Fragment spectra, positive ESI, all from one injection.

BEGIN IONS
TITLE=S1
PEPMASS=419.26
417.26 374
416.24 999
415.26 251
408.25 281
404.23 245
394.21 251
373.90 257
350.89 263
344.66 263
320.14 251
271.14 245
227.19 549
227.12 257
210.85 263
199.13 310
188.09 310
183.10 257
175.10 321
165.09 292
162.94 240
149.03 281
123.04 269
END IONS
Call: Tentative composition C26H36NaO3+. Another ion of the same compound would help confirm this. Retention time: 6.1 min.

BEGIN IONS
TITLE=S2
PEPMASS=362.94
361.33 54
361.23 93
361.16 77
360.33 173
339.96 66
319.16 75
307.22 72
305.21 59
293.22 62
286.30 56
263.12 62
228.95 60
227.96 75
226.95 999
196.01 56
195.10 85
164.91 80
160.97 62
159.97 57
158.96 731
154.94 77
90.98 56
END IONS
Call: Likely inorganic or metal-containing ion. (p = 0.80). Retention time: 10.6 min.

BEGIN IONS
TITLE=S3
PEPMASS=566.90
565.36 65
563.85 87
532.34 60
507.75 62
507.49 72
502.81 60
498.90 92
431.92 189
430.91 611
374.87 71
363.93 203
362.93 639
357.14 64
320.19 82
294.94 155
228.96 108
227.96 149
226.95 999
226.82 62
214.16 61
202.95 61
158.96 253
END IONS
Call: Likely inorganic or metal-containing ion. This scan alone may not settle the call. (p = 0.78). Retention time: 10.6 min.

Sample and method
Species: Cyanobacteria
Mass spectrometer: maXis
Preparation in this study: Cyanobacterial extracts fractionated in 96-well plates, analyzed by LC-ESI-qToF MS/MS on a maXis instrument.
Method: LC-ESI-qToF MS/MS, maXis
Study: Cyanobacteria
